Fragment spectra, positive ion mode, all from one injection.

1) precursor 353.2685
67.055,100.0 C5H7+
81.071,99.4 C6H9+
95.086,77.1 C7H11+
261.221,73.3 C18H29O+ loss of C3H8O3
93.070,69.0 C7H9+
79.055,59.6 C6H7+
107.086,44.7 C8H11+
121.102,33.3 C9H13+
109.102,31.8 C8H13+
91.055,29.0 C7H7+
243.211,28.0 C18H27+
135.117,24.8 C10H15+
131.086,23.4 C10H11+
105.070,23.0 C8H9+
149.133,20.2 C11H17+
69.071,17.3 C5H9+
159.117,16.8 C12H15+
163.148,16.6 C12H19+
Assignment: A weak lead: MG 18:3, C21H36O4, [M+H]+. Energy setting: 27.5.

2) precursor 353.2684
81.071,100.0 C6H9+
67.055,98.6 C5H7+
93.070,87.1 C7H9+
261.221,76.8 C18H29O+ loss of C3H8O3
95.086,66.5 C7H11+
79.055,65.8 C6H7+
107.086,45.9 C8H11+
91.055,37.3 C7H7+
121.101,35.2 C9H13+
109.101,33.1 C8H13+
243.211,32.0 C18H27+
131.086,26.1 C10H11+
135.117,24.1 C10H15+
105.070,23.4 C8H9+
145.101,22.4 C11H13+
149.133,19.5 C11H17+
119.086,19.4 C9H11+
173.133,18.4 C13H17+
Assignment: A weak lead: MG 18:3, C21H36O4, [M+H]+. Energy setting: 27.5.

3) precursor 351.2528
93.070,100.0 C7H9+
259.206,86.2 C18H27O+ loss of C3H8O3
81.071,79.6 C6H9+
67.055,71.1 C5H7+
79.055,68.1 C6H7+
105.070,66.4 C8H9+
119.086,66.2 C9H11+
91.055,58.4 C7H7+
95.086,52.6 C7H11+
107.086,51.9 C8H11+
133.101,50.9 C10H13+
147.117,47.0 C11H15+
161.133,45.3 C12H17+
351.253,42.1 C21H35O4+ precursor
121.101,41.6 C9H13+
135.117,38.7 C10H15+
179.143,33.6 C12H19O+
241.195,30.8 C18H25+
Assignment: C21H35O4+; most likely C21H34O4 as [M+H]+. No structure assigned. Energy setting: 27.5.

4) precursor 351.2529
93.070,100.0 C7H9+
259.206,92.5 C18H27O+ loss of C3H8O3
79.055,71.2 C6H7+
81.071,65.7 C6H9+
91.055,63.6 C7H7+
105.070,59.4 C8H9+
107.086,56.2 C8H11+
67.055,54.9 C5H7+
119.086,54.1 C9H11+
133.101,50.3 C10H13+
147.117,46.2 C11H15+
351.253,45.3 C21H35O4+ precursor
121.101,44.9 C9H13+
135.117,42.0 C10H15+
95.086,41.3 C7H11+
161.133,39.4 C12H17+
241.195,36.9 C18H25+
149.133,24.8 C11H17+
Assignment: C21H35O4+; most likely C21H34O4 as [M+H]+. No structure assigned. Energy setting: 27.5.

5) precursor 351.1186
150.055,100.0 C8H8NO2+
138.055,42.2 C7H8NO2+
67.055,31.9 C5H7+
166.050,22.7 C8H8NO3+
95.050,10.5 C6H7O+
140.071,9.4 C7H10NO2+
122.060,8.6 C7H8NO+
65.039,6.2 C5H5+
315.097,6.1
92.050,4.2 C6H6N+
94.066,4.0 C6H8N+
176.034,3.9
110.060,2.5
194.045,2.3
69.071,2.0
147.044,2.0
Assignment: Tentative composition C16H19N2O7+. Energy setting: 27.5.

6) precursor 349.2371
79.055,100.0 C6H7+
105.070,96.6 C8H9+
107.086,85.8 C8H11+
67.055,77.2 C5H7+
275.201,76.7 C18H27O2+ loss of C3H6O2
81.071,76.5 C6H9+
91.055,74.5 C7H7+
349.237,73.6 C21H33O4+ precursor
145.101,63.4 C11H13+
93.070,62.7 C7H9+
119.086,50.8 C9H11+
69.071,49.1 C5H9+
133.101,48.2 C10H13+
55.055,44.6 C4H7+
257.190,43.0 C18H25O+ loss of C3H8O3
131.086,41.7 C10H11+
95.086,38.3 C7H11+
147.117,36.1 C11H15+
Assignment: A weak lead: MG 18:4;O, C21H34O5, [M+H-H2O]+. Energy setting: 27.5.

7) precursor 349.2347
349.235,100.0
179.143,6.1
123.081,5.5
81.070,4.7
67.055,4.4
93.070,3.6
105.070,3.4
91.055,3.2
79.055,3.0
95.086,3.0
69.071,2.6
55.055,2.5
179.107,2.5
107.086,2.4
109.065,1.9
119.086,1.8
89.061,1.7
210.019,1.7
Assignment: Fragments with one fitting formula: 123.081 C8H11O+, 119.086 C9H11+, 109.065 C7H9O+, 107.086 C8H11+, 105.070 C8H9+, 95.086 C7H11+, 93.070 C7H9+, 81.070 C6H9+, 79.055 C6H7+. Energy setting: 27.5.

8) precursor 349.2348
349.235,100.0 C19H34NaO4+ precursor
67.055,5.2 C5H7+
81.070,4.1 C6H9+
70.000,3.8
79.055,3.8 C6H7+
95.086,3.7 C7H11+
69.071,3.3 C5H9+
123.080,3.2 C8H11O+
179.143,2.9 C12H19O+
91.055,2.6 C7H7+
69.996,2.4
93.070,2.3 C7H9+
109.065,2.3 C7H9O+
275.201,2.2 C18H27O2+ loss of CH7NaO2
105.070,1.9 C8H9+
133.101,1.8 C10H13+
119.085,1.5 C9H11+
55.055,1.3 C4H7+
Assignment: C19H34NaO4+; most likely C19H34O4 as [M+Na]+. No structure assigned. Energy setting: 27.5.

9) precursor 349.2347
349.235,100.0 C19H34NaO4+ precursor
93.070,2.0 C7H9+
67.055,1.9 C5H7+
235.131,1.9 C12H20NaO3+
179.143,1.8 C12H19O+
69.070,1.7 C5H9+
79.055,1.7 C6H7+
81.071,1.7 C6H9+
95.086,1.4 C7H11+
107.086,1.4 C8H11+
105.071,1.1 C8H9+
91.055,1.0 C7H7+
183.037,1.0
Assignment: Tentative composition C19H34NaO4+. Energy setting: 27.5.
Chance of each structure for C19H34O4 [M+Na]+: Avocadyne Acetate, C#CCCCCCCCCCCCC(O)CC(O)COC(C)=O, p=13%; none of these, p=87%

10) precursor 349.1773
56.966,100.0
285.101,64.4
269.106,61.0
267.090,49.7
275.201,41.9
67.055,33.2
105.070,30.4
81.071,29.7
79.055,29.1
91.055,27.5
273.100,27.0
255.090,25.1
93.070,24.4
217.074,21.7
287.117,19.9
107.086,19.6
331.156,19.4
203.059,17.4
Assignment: Likely metal adduct ion. Energy setting: 27.5.

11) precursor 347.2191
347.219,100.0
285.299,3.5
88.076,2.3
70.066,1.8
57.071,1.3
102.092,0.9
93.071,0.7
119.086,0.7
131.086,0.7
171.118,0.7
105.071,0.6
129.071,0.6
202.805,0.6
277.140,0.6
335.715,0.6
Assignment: Fragments with one fitting formula: 131.086 C10H11+, 129.071 C10H9+, 119.086 C9H11+, 102.092 C5H12NO+, 93.071 C7H9+, 88.076 C4H10NO+, 70.066 C4H8N+. Possible markers: 70.066 (proline immonium). Energy setting: 27.5.

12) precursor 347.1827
347.183,100.0 C18H28NaO5+ precursor
261.146,39.9 C14H22NaO3+ loss of C4H6O2
69.941,6.0
91.055,5.2 C7H7+
105.070,4.9 C8H9+
81.070,4.8 C6H9+
79.055,4.1 C6H7+
119.086,4.1 C9H11+
55.055,4.0 C4H7+
67.055,4.0 C5H7+
93.070,3.5 C7H9+
273.185,3.0 C18H25O2+ loss of H3NaO3
117.070,2.8 C9H9+
69.071,2.7 C5H9+
95.050,2.4 C6H7O+
131.086,2.4 C10H11+
72.938,2.0
90.948,1.8
Assignment: C18H28NaO5+; most likely C18H28O5 as [M+Na]+. No structure assigned. Energy setting: 27.5.

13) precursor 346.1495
346.150,100.0 C15H24NO8+ precursor
166.086,82.2 C9H12NO2+
184.097,58.4 C9H14NO3+
56.050,39.5 C3H6N+
214.082,30.1
137.084,28.9 C8H11NO+•
166.050,24.9 C8H8NO3+
136.076,23.7 C8H10NO+
167.053,23.0
148.076,20.5 C9H10NO+
184.080,13.8
85.029,12.6 C4H5O2+
197.056,10.5
183.076,9.3
69.034,8.8 C4H5O+
138.092,7.8 C8H12NO+
138.055,7.0 C7H8NO2+
108.081,6.8 C7H10N+
Assignment: C15H24NO8+; most likely C15H23NO8 as [M+H]+. No structure assigned. Energy setting: 27.5.

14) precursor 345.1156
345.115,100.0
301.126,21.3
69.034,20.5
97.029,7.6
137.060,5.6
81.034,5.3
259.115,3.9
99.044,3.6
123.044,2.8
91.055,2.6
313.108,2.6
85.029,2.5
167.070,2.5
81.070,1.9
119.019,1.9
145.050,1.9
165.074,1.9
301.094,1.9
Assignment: Precursor loses CO2 to 301.126, C3H2O3 to 259.115. Fragments with one fitting formula: 145.050 C6H9O4+, 123.044 C7H7O2+, 99.044 C5H7O2+, 97.029 C5H5O2+, 91.055 C7H7+, 81.070 C6H9+. Energy setting: 27.5.

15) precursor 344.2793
69.956,100.0
71.086,29.7 C5H11+
105.070,29.1 C8H9+
100.112,25.0 C6H14N+
93.071,24.6 C7H9+
83.951,22.3
81.071,20.8 C6H9+
79.055,19.3 C6H7+
133.102,18.8 C10H13+
Assignment: Tentative composition C19H38NO4+. Energy setting: 27.5.

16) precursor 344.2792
71.086,100.0 C5H11+
203.128,78.9 C10H19O4+
125.096,77.1 C8H13O+
99.081,75.3 C6H11O+
97.102,67.9 C7H13+
55.055,60.0 C4H7+
88.076,54.1
67.055,48.1 C5H7+
83.086,44.1 C6H11+
79.055,42.2 C6H7+
277.217,39.6 C18H29O2+ loss of CH9NO2
81.070,33.9 C6H9+
107.086,32.5 C8H11+
93.070,31.3 C7H9+
283.263,28.0 C18H35O2+ loss of CH3NO2
70.066,24.3
69.071,22.9 C5H9+
135.081,20.3 C9H11O+
Assignment: Tentative composition C19H38NO4+. Energy setting: 27.5.

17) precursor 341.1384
107.050,100.0 C7H7O+
137.060,65.4 C8H9O2+
100.113,47.0
291.101,40.5
217.086,39.7 C13H13O3+
175.076,32.5 C11H11O2+
341.138,32.3 C20H21O5+ precursor
187.076,31.0 C12H11O2+
323.127,25.5
271.096,24.7 C16H15O4+ loss of C4H6O
309.112,20.9 C19H17O4+ loss of CH4O
167.071,19.2 C9H11O3+
55.055,18.9 C4H7+
281.117,18.9 C18H17O3+ loss of C2H4O2
129.070,17.2 C10H9+
249.091,16.0 C17H13O2+ loss of C3H8O3
211.076,14.6 C14H11O2+
91.054,14.4 C7H7+
Assignment: Tentative composition C20H21O5+. The call may need more than this one scan. Energy setting: 27.5.
Chance of each structure for C20H20O5 [M+H]+: Futoenone, COC1=CC23CC(CC(c4ccc5c(c4)OCO5)C2C)OC3=CC1=O, p=5%; c1cc(CC2COCC2Cc2ccc3c(c2)OCO3)c2c(c1)OCO2, p=3%; Zuonin A, CC1C(c2ccc3c(c2)OCO3)OC(c2ccc3c(c2)OCO3)C1C, p=3%; none of these, p=89%

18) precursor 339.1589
219.101,100.0 C13H15O3+
96.045,60.2
187.076,45.2 C12H11O2+
107.050,38.1 C7H7O+
297.076,37.4
81.071,29.1 C6H9+
339.161,27.8 C21H23O4+ precursor
67.055,26.4 C5H7+
119.049,24.2 C8H7O+
245.117,24.0 C15H17O3+ loss of C6H6O
177.055,23.7 C10H9O3+
91.055,23.0 C7H7+
159.080,22.2 C11H11O+
93.070,21.5 C7H9+
283.060,20.3
79.055,18.9 C6H7+
97.048,18.9
95.086,18.0 C7H11+
Assignment: C21H23O4+; most likely C21H22O4 as [M+H]+. No structure assigned. Energy setting: 27.5.
Chance of each structure for C21H22O4 [M+H]+: Bavachinin, COc1cc2c(cc1CC=C(C)C)C(=O)CC(c1ccc(O)cc1)O2, p=15%; none of these, p=85%

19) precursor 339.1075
147.044,100.0 C9H7O2+
119.049,28.9 C8H7O+
91.055,24.5 C7H7+
177.055,14.8 C10H9O3+
145.029,6.9 C9H5O2+
219.030,3.0
65.039,2.9
117.034,2.7
83.050,2.6
127.039,2.5
120.081,2.4
137.059,2.3
149.060,2.0
Assignment: [M+H]+ of C16H18O8; a weak lead is 4-P-Coumaroylquinic acid, O=C(C=Cc1ccc(O)cc1)OC1C(O)CC(O)(C(=O)O)CC1O or something close to it. Energy setting: 27.5.
Chance of each structure for C16H18O8 [M+H]+: O=C(C=Cc1ccc(O)cc1)OC1CC(O)(C(=O)O)CC(O)C1O, p=22%; 4-P-Coumaroylquinic acid, O=C(C=Cc1ccc(O)cc1)OC1C(O)CC(O)(C(=O)O)CC1O, p=9%; O=C(C=Cc1ccc(O)cc1)OC1(C(=O)O)CC(O)C(O)C(O)C1, p=4%; O=C(C=Cc1ccc(O)cc1)OC(=O)C1(O)CC(O)C(O)C(O)C1, p=4%; none of these, p=61%

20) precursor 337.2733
337.273,100.0 C21H37O3+ precursor
67.055,90.4 C5H7+
81.071,84.5 C6H9+
95.086,68.9 C7H11+
69.071,47.5 C5H9+
55.055,42.5 C4H7+
57.034,29.6 C3H5O+
109.102,27.1 C8H13+
83.086,26.6 C6H11+
93.070,21.5 C7H9+
79.055,20.8 C6H7+
91.055,14.2 C7H7+
123.117,12.7 C9H15+
97.102,12.1 C7H13+
105.070,10.6 C8H9+
121.102,10.1 C9H13+
107.086,10.0 C8H11+
133.101,9.0 C10H13+
Assignment: Likely the lipid MG 18:2 (C21H38O4, [M+H-H2O]+). Energy setting: 27.5.

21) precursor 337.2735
81.071,100.0 C6H9+
67.055,95.0 C5H7+
337.274,90.4 C21H37O3+ precursor
95.086,73.6 C7H11+
69.071,45.3 C5H9+
55.055,42.2 C4H7+
109.102,34.2 C8H13+
83.086,26.4 C6H11+
79.055,24.7 C6H7+
93.070,23.5 C7H9+
57.034,23.3 C3H5O+
97.102,14.3 C7H13+
123.117,14.1 C9H15+
91.055,13.4 C7H7+
121.102,12.3 C9H13+
263.236,12.3
107.086,11.5 C8H11+
133.101,11.5 C10H13+
Assignment: Likely the lipid MG 18:2 (C21H38O4, [M+H-H2O]+). Energy setting: 27.5.

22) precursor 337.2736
337.274,100.0 C21H37O3+ precursor
67.055,94.0 C5H7+
81.071,84.4 C6H9+
95.086,64.5 C7H11+
69.071,53.7 C5H9+
55.055,41.1 C4H7+
79.055,28.3 C6H7+
57.034,26.1 C3H5O+
83.086,24.4 C6H11+
109.102,24.2 C8H13+
93.070,21.0 C7H9+
91.055,16.9 C7H7+
97.102,13.9 C7H13+
107.086,11.8 C8H11+
123.117,11.1 C9H15+
105.070,10.4 C8H9+
121.102,10.3 C9H13+
133.101,10.3 C10H13+
Assignment: Likely the lipid MG 18:2 (C21H38O4, [M+H-H2O]+). Energy setting: 27.5.

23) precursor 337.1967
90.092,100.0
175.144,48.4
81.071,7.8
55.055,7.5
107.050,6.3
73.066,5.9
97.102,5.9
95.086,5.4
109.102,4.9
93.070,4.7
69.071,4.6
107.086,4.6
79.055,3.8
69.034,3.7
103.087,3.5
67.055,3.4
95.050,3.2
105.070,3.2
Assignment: Precursor loses C6H10O5 to 175.144. Fragments with one fitting formula: 107.050 C7H7O+, 97.102 C7H13+, 95.086 C7H11+, 90.092 C4H12NO+, 81.071 C6H9+. Candidate ion formulas, none certain: C14H29N2O7+ (score 0.32, explains 76%). Energy setting: 27.5.

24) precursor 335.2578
67.055,100.0 C5H7+
81.071,92.2 C6H9+
335.258,86.1 C21H35O3+ precursor
95.086,75.7 C7H11+
93.070,56.3 C7H9+
79.055,53.1 C6H7+
109.102,33.3 C8H13+
107.086,32.5 C8H11+
57.034,27.9 C3H5O+
91.055,26.9 C7H7+
55.055,25.3 C4H7+
121.101,25.3 C9H13+
69.071,24.8 C5H9+
105.070,19.1 C8H9+
135.117,15.0 C10H15+
119.086,11.5 C9H11+
131.086,11.0 C10H11+
133.101,10.9 C10H13+
Assignment: A weak lead: MG 18:3, C21H36O4, [M+H-H2O]+. Energy setting: 27.5.

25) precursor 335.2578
67.055,100.0 C5H7+
81.071,81.1 C6H9+
335.257,71.3 C21H35O3+ precursor
95.086,67.2 C7H11+
93.070,58.0 C7H9+
79.055,50.4 C6H7+
57.034,29.0 C3H5O+
55.055,26.9 C4H7+
107.086,25.2 C8H11+
109.102,23.9 C8H13+
69.071,23.6 C5H9+
91.055,23.3 C7H7+
121.101,20.2 C9H13+
105.070,14.0 C8H9+
135.117,11.6 C10H15+
119.086,9.1 C9H11+
83.086,8.3 C6H11+
133.101,7.6 C10H13+
Assignment: A weak lead: MG 18:3, C21H36O4, [M+H-H2O]+. Energy setting: 27.5.

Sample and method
Study organism: Artocarpus heterophyllus
MS platform: Q Exactive
Project: Reference metabolome of Artocarpus heterophyllus, several tissues, redundant spectra removed
